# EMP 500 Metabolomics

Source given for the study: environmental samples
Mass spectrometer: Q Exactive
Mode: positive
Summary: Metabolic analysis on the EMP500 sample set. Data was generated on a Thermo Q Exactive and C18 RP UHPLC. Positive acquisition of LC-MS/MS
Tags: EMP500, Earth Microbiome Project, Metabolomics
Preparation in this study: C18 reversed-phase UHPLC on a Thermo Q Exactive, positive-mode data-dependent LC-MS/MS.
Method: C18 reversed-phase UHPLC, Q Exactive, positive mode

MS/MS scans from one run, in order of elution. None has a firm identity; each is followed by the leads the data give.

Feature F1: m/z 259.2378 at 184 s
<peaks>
(69.034;60) "C4H5O+ (loss of C10H26N2O)"
(81.070;40) "C6H9+ (loss of C8H22N2O2)"
(95.085;65) "C7H11+ (loss of C7H20N2O2)"
(109.101;33) "C8H13+ (loss of C6H18N2O2)"
(161.133;50)
(179.143;46)
(181.122;60)
(197.154;27)
(214.180;100) "C12H24NO2+ (loss of C2H7N)"
(215.164;32)
</peaks>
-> Likely formula C14H30N2O2 ([M+H]+, ion C14H31N2O2+). A better scan would help confirm this.

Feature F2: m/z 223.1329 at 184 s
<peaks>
(73.029;74) "C3H5O2+ (loss of C10H14O)"
(107.086;51) "C8H11+ (loss of C5H8O3)"
(109.101;74) "C8H13+ (loss of C5H6O3)"
(113.964;100)
(137.096;79) "C9H13O+ (loss of C4H6O2)"
(139.112;52) "C9H15O+ (loss of C4H4O2)"
(141.959;64)
(155.975;66)
(159.969;82)
(200.973;56)
</peaks>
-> Best ion formula, uncertain: C13H19O3+.

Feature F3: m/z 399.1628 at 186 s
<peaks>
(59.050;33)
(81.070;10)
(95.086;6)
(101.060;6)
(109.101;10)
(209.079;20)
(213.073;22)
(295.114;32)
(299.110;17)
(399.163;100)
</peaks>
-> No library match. No confident formula. Small ions: 109.101 C8H13+, 95.086 C7H11+, 81.070 C6H9+, 59.050 C3H7O+.

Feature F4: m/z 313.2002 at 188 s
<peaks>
(95.085;19) "C7H11+"
(151.075;57) "C9H11O2+ (loss of C8H18O3)"
(193.086;48)
(207.138;48) "C13H19O2+ (loss of C4H10O3)"
(231.137;25) "C15H19O2+ (loss of C2H10O3)"
(249.148;100) "C15H21O3+ (loss of C2H8O2)"
(268.190;28)
(269.174;55) "C15H25O4+ (loss of C2H4O)"
(281.175;19) "C16H25O4+ (loss of CH4O)"
(313.201;38) "precursor"
</peaks>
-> Likely formula C17H28O5 ([M+H]+, ion C17H29O5+).
Structure candidates for C17H28O5 [M+H]+, most likely first: 0.11 Arteether, CCOC1OC2OC3(C)CCC4C(C)CCC(C1C)C24OO3; 0.10 methyl 9-(2-methoxy-3,4-dimethyl-5-oxofuran-2-yl)nonanoate, COC(=O)CCCCCCCCC1(OC)OC(=O)C(C)=C1C; 0.79 none of these

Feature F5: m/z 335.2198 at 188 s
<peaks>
(81.070;13) "C6H9+"
(93.070;13) "C7H9+"
(95.086;15) "C7H11+"
(101.060;13) "C5H9O2+"
(109.065;11) "C7H9O+"
(115.076;12) "C6H11O2+"
(121.102;13) "C9H13+"
(303.157;14)
(317.210;12) "C20H29O3+ (loss of H2O)"
(335.221;100) "precursor"
</peaks>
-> Best ion formula, uncertain: C20H31O4+. A better scan would help confirm this.

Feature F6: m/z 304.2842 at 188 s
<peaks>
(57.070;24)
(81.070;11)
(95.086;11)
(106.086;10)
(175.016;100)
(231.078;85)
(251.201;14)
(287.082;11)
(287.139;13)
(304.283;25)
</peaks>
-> Best ion formula, uncertain: C17H38NO3+. A better scan would help confirm this. Much of the strong signal is not assigned to this ion.

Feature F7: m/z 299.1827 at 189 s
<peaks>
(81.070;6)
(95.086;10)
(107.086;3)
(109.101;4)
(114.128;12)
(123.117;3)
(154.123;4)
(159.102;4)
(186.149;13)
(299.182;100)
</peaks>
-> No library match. No confident formula. Small ions: 159.102 C8H15O3+, 154.123 C9H16NO+, 123.117 C9H15+, 114.128 C7H16N+, 109.101 C8H13+, 107.086 C8H11+, 95.086 C7H11+, 81.070 C6H9+.

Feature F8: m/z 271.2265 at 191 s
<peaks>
(69.070;94) "C5H9+"
(81.070;87) "C6H9+ (loss of C10H22O3)"
(83.086;61) "C6H11+ (loss of C10H20O3)"
(95.086;100) "C7H11+ (loss of C9H20O3)"
(97.101;76) "C7H13+ (loss of C9H18O3)"
(109.101;58) "C8H13+ (loss of C8H18O3)"
(121.101;62) "C9H13+ (loss of C7H18O3)"
(133.101;43) "C10H13+ (loss of C6H18O3)"
(135.117;42) "C10H15+ (loss of C6H16O3)"
(217.196;61) "C16H25+ (loss of 3 H2O)"
</peaks>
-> Ion formula C16H31O3+; adduct and structure open. Likely class: Fatty Acyls.

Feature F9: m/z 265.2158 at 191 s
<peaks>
(74.097;43)
(81.070;24) "C6H9+ (loss of C11H20O2)"
(87.044;20) "C4H7O2+ (loss of C13H22)"
(93.070;21) "C7H9+ (loss of C10H20O2)"
(95.086;22) "C7H11+ (loss of C10H18O2)"
(109.101;23) "C8H13+ (loss of C9H16O2)"
(121.102;27) "C9H13+ (loss of C8H16O2)"
(151.112;22) "C10H15O+ (loss of C7H14O)"
(247.171;24)
(265.216;100) "precursor"
</peaks>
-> Ion formula C17H29O2+; adduct and structure open.

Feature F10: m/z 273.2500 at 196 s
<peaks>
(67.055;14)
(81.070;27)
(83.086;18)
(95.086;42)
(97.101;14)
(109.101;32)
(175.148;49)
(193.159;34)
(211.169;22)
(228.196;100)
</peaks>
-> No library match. No confident formula. Small ions: 67.055 C5H7+.

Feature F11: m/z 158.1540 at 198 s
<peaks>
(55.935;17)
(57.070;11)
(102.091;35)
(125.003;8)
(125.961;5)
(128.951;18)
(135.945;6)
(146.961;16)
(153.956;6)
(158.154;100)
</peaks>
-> Likely formula C9H19NO ([M+H]+, ion C9H20NO+).

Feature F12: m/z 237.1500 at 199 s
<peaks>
(83.049;43) "C5H7O+ (loss of C9H14O2)"
(83.086;41) "C6H11+ (loss of C8H10O3)"
(107.086;40) "C8H11+ (loss of C6H10O3)"
(111.044;37) "C6H7O2+ (loss of C8H14O)"
(149.133;43) "C11H17+ (loss of C3H4O3)"
(177.128;34) "C12H17O+ (loss of C2H4O2)"
(178.123;34)
(179.107;69) "C11H15O2+ (loss of C3H6O)"
(195.138;64) "C12H19O2+ (loss of C2H2O)"
(237.148;100) "precursor"
</peaks>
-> Likely formula C14H20O3 ([M+H]+, ion C14H21O3+).

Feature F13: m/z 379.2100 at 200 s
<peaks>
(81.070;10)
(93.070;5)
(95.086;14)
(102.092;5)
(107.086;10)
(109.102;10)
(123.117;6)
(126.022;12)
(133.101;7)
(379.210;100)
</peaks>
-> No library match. No confident formula. Small ions: 133.101 C10H13+, 123.117 C9H15+, 109.102 C8H13+, 107.086 C8H11+, 102.092 C5H12NO+, 95.086 C7H11+, 93.070 C7H9+, 81.070 C6H9+.

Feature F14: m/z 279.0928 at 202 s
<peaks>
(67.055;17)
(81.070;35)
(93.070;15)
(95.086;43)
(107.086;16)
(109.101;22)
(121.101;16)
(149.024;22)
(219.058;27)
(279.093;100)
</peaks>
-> Ion formula C18H16OP+; adduct and structure open.

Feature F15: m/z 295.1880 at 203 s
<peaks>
(67.055;10) "C5H7+"
(81.070;20) "C6H9+"
(93.070;11) "C7H9+"
(95.085;16) "C7H11+"
(107.086;10) "C8H11+ (loss of C7H17NaO4)"
(109.101;14) "C8H13+ (loss of C7H15NaO4)"
(133.101;10) "C10H13+ (loss of C5H15NaO4)"
(195.138;10) "C12H19O2+ (loss of C3H9NaO2)"
(277.217;11)
(295.188;100) "precursor"
</peaks>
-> Likely formula C15H28O4 ([M+Na]+, ion C15H28NaO4+). Another ion of the same compound would help confirm this.
